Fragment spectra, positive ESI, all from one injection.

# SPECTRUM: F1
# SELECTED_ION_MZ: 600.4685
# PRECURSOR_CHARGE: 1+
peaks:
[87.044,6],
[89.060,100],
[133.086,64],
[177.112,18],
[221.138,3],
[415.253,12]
[M+NH4]+ of C30H62O10; probably Polidocanol, CCCCCCCCCCCCOCCOCCOCCOCCOCCOCCOCCOCCOCCO or a near isomer. Class: Organooxygen compounds. RT 415 s.
Assigned peaks: 415.253 C18H39O10+ (C12H27N lost) | 177.112 C8H17O4+ | 133.086 C6H13O3+ | 89.060 C4H9O2+ | 87.044 C4H7O2+
Structure candidates for C30H62O10 [M+NH4]+, most likely first: Polidocanol, CCCCCCCCCCCCOCCOCCOCCOCCOCCOCCOCCOCCOCCO: 0.86 | none of these: 0.14

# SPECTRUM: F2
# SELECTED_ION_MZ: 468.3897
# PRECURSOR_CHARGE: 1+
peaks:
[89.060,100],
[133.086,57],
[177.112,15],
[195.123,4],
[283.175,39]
C24H54NO7+; most likely C24H50O7 as [M+NH4]+. No structure assigned. Class: Organooxygen compounds. RT 419 s.
Assigned peaks: 283.175 C12H27O7+ (C12H27N lost) | 195.123 C8H19O5+
Structure candidates for C24H50O7 [M+NH4]+, most likely first: Hexaethylene glycol monododecyl ether, CCCCCCCCCCCCOCCOCCOCCOCCOCCOCCO: 0.38 | CCCCCCCCCCC(C)OCCOCCOCCOCCOCCOCCO (in silico): 0.05 | none of these: 0.57

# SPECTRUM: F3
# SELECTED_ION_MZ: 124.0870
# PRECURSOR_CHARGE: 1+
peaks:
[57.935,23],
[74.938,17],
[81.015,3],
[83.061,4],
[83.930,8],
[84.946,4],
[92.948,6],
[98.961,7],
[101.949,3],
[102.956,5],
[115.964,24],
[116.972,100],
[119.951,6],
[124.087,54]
Likely inorganic or metal-containing ion. RT 429 s.

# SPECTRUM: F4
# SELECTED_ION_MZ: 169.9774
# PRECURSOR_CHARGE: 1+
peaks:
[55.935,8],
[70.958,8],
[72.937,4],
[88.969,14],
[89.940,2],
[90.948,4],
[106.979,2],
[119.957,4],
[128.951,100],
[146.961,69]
Likely inorganic or metal-containing ion. RT 427 s.

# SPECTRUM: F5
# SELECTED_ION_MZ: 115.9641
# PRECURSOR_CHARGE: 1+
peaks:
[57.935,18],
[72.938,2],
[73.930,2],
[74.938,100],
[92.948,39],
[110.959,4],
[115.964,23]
Likely inorganic or metal-containing ion. RT 425 s.

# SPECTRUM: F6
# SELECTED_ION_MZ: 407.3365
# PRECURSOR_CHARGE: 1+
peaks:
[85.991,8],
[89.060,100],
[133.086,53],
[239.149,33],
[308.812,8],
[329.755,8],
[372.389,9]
[M+H]+ of C22H46O6; probably Laureth-5, CCCCCCCCCCCCOCCOCCOCCOCCOCCO or a near isomer. Class: Organooxygen compounds. RT 422 s.
Assigned peaks: 239.149 C10H23O6+ (C12H24 lost)
Structure candidates for C22H46O6 [M+H]+, most likely first: Laureth-5, CCCCCCCCCCCCOCCOCCOCCOCCOCCO: 0.74 | none of these: 0.26

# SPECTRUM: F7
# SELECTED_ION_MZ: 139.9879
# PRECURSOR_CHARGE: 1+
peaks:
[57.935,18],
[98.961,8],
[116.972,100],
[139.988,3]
Likely inorganic or metal-containing ion. A better scan would help confirm this. RT 431 s.

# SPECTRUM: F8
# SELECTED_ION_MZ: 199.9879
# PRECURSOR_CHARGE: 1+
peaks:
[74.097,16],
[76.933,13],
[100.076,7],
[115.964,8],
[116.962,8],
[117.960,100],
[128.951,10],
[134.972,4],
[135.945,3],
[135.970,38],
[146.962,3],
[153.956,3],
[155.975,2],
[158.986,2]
Likely inorganic or metal-containing ion. RT 420 s.

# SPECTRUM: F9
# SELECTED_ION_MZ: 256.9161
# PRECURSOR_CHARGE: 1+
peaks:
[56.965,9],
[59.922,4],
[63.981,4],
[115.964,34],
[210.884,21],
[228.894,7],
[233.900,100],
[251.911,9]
Likely inorganic or metal-containing ion. RT 415 s.

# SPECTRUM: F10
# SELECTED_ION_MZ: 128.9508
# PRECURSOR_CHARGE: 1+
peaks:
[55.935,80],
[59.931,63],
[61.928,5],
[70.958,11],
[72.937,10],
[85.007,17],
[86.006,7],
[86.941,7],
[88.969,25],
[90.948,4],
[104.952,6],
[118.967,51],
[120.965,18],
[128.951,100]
Likely inorganic or metal-containing ion. RT 431 s.

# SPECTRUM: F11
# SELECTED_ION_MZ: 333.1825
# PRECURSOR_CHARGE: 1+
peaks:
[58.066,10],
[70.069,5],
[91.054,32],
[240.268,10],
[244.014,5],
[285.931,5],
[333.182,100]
Best ion formula, uncertain: C18H30KO3+. This ion alone may not settle the call. RT 420 s.

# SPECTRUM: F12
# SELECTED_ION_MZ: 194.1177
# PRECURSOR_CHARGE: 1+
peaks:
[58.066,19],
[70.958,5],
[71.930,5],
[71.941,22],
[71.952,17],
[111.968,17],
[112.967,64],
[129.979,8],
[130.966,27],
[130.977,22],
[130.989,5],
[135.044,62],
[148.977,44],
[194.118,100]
Ion formula C11H16NO2+; adduct and structure open. Much of the strong signal is not assigned to this ion. RT 427 s.

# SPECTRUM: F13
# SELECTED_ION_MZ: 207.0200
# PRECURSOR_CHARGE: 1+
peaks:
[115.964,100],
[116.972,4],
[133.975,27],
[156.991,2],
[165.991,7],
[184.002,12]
Likely inorganic or metal-containing ion. A better scan would help confirm this. RT 429 s.

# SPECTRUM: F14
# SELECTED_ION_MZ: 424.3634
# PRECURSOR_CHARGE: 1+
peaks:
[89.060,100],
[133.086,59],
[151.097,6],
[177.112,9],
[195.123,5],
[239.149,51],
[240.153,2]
[M+NH4]+ of C22H46O6; probably Laureth-5, CCCCCCCCCCCCOCCOCCOCCOCCOCCO or a near isomer. Class: Organooxygen compounds. RT 421 s.
Assigned peaks: 239.149 C10H23O6+ (C12H27N lost) | 195.123 C8H19O5+ | 151.097 C6H15O4+
Structure candidates for C22H46O6 [M+NH4]+, most likely first: Laureth-5, CCCCCCCCCCCCOCCOCCOCCOCCOCCO: 0.49 | CCCCCCCCCCC(C)OCCOCCOCCOCCOCCO: 0.17 | CCCCCCCCCC(CC)OCCOCCOCCOCCOCCO: 0.09 | CCCCCCCC(CCCC)OCCOCCOCCOCCOCCO: 0.04 | none of these: 0.21

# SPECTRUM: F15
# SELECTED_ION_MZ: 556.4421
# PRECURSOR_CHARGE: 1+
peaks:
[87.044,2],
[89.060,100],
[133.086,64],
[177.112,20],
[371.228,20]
[M+NH4]+ of C28H58O9; probably Octaethylene glycol monododecyl ether, CCCCCCCCCCCCOCCOCCOCCOCCOCCOCCOCCOCCO or a near isomer. Class: Organooxygen compounds. RT 416 s.
Assigned peaks: 371.228 C16H35O9+ (C12H27N lost) | 177.112 C8H17O4+ | 133.086 C6H13O3+ | 89.060 C4H9O2+
Structure candidates for C28H58O9 [M+NH4]+, most likely first: Octaethylene glycol monododecyl ether, CCCCCCCCCCCCOCCOCCOCCOCCOCCOCCOCCOCCO: 0.75 | none of these: 0.25

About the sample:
Instrument: Q Exactive
Method: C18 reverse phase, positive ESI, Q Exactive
Run type: blank
Dataset: ABX 3D Mouse Plates 17-21
